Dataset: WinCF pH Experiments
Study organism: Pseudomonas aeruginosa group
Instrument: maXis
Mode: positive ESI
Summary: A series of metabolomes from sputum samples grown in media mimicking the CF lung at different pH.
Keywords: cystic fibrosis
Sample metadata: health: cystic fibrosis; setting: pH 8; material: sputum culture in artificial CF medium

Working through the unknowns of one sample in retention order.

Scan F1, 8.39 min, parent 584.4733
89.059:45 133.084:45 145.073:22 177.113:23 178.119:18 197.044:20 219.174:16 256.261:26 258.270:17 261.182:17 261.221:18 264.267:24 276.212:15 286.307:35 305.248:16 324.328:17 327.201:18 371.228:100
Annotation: Best ion formula, uncertain: C30H66NO9+.

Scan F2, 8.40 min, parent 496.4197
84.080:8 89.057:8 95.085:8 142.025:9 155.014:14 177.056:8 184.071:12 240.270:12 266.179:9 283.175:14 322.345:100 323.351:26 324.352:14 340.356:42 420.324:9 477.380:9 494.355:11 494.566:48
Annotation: Best ion formula, uncertain: C26H58NO7+. This scan alone may not settle the call.

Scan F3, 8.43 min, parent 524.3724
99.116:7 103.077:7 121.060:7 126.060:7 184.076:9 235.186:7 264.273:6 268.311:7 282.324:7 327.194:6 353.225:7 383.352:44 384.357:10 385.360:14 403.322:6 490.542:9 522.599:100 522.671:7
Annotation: Best ion formula, uncertain: C26H55NO7P+.

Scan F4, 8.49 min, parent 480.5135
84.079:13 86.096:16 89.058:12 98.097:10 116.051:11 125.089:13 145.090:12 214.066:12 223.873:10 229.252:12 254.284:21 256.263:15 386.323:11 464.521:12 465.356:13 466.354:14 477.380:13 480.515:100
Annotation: Best ion formula, uncertain: C32H66NO+.

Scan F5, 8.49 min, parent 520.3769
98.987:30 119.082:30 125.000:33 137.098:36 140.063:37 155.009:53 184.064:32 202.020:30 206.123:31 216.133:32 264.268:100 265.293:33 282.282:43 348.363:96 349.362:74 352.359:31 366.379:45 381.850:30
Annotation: The ion is C27H55NO6P+. This scan alone may not settle the call.

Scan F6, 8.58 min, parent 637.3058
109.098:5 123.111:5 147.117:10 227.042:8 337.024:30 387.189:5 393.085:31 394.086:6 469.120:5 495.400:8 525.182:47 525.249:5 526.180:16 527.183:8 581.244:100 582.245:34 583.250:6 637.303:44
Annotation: Best ion formula, uncertain: C33H51O8P2+. Confidence 0.58.
Structure candidates for C33H50O8P2 [M+H]+, most likely first: CC(C)(C)c1ccc(OP2(=O)OCC3(CO2)COP(=O)(Oc2ccc(C(C)(C)C)cc2C(C)(C)C)OC3)c(C(C)(C)C)c1, p=47% | not listed, p=53%
Annotated peaks: 637.303: C33H51O8P2+ precursor | 581.244: C29H43O8P2+ | 525.182: C25H35O8P2+ | 469.120: C21H27O8P2+ | 393.085: C15H23O8P2+ | 147.117: C11H15+

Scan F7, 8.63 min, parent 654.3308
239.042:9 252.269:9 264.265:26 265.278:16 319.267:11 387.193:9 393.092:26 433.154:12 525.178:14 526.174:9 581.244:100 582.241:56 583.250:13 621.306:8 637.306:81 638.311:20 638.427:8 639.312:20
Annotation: Best ion formula, uncertain: C33H54NO8P2+. This spectrum alone may not be enough to confirm it. Confidence 0.54.
Annotated peaks: 637.306: C33H51O8P2+ | 582.241: C28H42NO8P2+ | 581.244: C29H43O8P2+ | 526.174: C24H34NO8P2+ | 525.178: C25H35O8P2+ | 433.154: C19H31O7P2+ | 252.269: C17H34N+

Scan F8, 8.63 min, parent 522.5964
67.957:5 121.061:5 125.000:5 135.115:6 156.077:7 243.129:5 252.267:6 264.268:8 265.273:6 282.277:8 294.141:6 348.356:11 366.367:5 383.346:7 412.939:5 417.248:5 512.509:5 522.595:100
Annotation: Best ion formula, uncertain: C36H76N+.

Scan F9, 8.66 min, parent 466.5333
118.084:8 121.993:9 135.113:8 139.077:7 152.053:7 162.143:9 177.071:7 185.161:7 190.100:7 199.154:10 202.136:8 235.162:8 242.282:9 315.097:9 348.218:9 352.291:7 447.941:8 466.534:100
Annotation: Best ion formula, uncertain: C32H68N+. This scan alone may not settle the call.

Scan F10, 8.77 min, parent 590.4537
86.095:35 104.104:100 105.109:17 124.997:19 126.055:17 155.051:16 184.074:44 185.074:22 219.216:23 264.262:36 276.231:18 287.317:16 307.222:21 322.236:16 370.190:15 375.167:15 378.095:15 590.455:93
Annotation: Best ion formula, uncertain: C32H65NO6P+. Much of the strong signal is not assigned to this ion.

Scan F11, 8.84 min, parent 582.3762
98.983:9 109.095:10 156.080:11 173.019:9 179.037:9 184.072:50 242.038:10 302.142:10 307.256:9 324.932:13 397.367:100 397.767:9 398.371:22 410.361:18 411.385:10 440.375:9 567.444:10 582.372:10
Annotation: Best ion formula, uncertain: C28H57NO9P+. Confidence 0.57.
Annotated peaks: 582.372: C28H57NO9P+ precursor | 440.375: C26H50NO4+ | 411.385: C26H51O3+ | 410.361: C25H48NO3+ | 397.367: C25H49O3+ | 156.080: C11H10N+

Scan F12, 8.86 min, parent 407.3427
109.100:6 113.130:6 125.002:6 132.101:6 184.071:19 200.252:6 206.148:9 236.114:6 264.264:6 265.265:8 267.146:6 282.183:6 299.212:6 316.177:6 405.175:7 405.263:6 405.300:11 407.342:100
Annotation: No confident match or formula.

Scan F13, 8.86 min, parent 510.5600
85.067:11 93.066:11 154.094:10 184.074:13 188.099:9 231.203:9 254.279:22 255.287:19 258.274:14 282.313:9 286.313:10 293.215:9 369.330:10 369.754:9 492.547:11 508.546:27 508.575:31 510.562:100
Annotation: Mass differences fit H2O to 492.547.

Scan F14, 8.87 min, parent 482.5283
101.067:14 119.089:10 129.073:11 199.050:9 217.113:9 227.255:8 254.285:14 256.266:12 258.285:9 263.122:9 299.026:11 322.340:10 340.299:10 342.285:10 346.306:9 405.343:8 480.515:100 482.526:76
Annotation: The ion is C32H68NO+. This scan alone may not settle the call.

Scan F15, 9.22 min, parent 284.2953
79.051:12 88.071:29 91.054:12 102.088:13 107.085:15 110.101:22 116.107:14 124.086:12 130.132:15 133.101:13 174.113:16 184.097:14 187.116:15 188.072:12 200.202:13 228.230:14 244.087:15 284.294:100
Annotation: Best ion formula, uncertain: C18H38NO+. Much of the strong signal is not assigned to this ion.

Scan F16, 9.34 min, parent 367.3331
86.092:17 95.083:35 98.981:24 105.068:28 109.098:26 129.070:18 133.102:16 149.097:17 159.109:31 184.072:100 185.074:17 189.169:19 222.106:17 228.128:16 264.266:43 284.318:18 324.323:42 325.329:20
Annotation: Small ions: 149.097 C10H13O+, 133.102 C10H13+, 129.070 C10H9+.

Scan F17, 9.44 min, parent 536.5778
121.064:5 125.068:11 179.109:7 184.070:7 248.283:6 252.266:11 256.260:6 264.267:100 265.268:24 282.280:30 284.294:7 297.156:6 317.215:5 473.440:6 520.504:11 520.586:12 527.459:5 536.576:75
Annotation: Best ion formula, uncertain: C36H74NO+. Confidence 0.52.
Annotated peaks: 536.576: C36H74NO+ precursor | 284.294: C18H38NO+ | 282.280: C18H36NO+

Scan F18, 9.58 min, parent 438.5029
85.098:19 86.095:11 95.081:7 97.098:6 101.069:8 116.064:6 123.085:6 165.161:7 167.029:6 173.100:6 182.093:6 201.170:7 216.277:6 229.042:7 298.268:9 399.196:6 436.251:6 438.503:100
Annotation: Best ion formula, uncertain: C30H64N+.

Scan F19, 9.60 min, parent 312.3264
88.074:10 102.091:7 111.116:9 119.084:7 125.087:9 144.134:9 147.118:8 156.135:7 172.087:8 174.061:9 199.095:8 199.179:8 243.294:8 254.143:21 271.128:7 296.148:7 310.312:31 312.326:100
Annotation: Best ion formula, uncertain: C20H42NO+.

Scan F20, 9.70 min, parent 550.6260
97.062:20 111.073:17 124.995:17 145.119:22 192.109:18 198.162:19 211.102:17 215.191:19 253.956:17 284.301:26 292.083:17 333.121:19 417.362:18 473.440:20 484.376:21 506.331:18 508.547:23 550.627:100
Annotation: Best ion formula, uncertain: C38H80N+. This scan alone may not settle the call. Much of the strong signal is not assigned to this ion.

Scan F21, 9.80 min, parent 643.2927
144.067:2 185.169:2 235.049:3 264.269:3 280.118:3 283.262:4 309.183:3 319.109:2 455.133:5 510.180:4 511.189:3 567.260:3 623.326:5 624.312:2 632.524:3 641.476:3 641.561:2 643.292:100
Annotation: Best ion formula, uncertain: C33H50NaO7P2+. Another ion of the same compound would help confirm this.

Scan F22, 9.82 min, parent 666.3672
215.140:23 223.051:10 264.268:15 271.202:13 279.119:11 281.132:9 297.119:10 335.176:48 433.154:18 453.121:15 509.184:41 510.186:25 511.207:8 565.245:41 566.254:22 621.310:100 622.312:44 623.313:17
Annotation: Mass differences fit C2H7N to 621.310.

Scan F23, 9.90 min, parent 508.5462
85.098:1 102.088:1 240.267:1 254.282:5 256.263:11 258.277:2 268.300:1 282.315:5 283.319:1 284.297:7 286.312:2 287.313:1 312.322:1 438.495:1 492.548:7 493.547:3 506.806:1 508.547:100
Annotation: Best ion formula, uncertain: C34H70NO+. Confidence 0.58.
Structure candidates for C34H69NO [M+H]+, most likely first: N-octadecylhexadecanamide, CCCCCCCCCCCCCCCCCCNC(=O)CCCCCCCCCCCCCCC, p=37% | N-hexadecyloctadecanamide, CCCCCCCCCCCCCCCCCC(=O)NCCCCCCCCCCCCCCCC, p=6% | not listed, p=57%
Annotated peaks: 508.547: C34H70NO+ precursor | 282.315: C19H40N+ | 268.300: C18H38N+ | 258.277: C16H36NO+ | 256.263: C16H34NO+ | 254.282: C17H36N+ | 240.267: C16H34N+

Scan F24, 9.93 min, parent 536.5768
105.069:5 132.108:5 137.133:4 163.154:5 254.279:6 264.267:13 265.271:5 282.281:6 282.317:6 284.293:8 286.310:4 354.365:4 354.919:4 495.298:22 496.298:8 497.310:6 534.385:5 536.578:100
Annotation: Best ion formula, uncertain: C36H74NO+. This scan alone may not settle the call.

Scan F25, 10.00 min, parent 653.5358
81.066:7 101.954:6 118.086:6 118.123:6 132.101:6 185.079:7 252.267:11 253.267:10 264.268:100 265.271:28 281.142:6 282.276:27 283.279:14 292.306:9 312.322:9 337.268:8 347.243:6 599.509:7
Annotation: Best ion formula, uncertain: C39H73O7+. This scan alone may not settle the call. Much of the strong signal is not assigned to this ion.
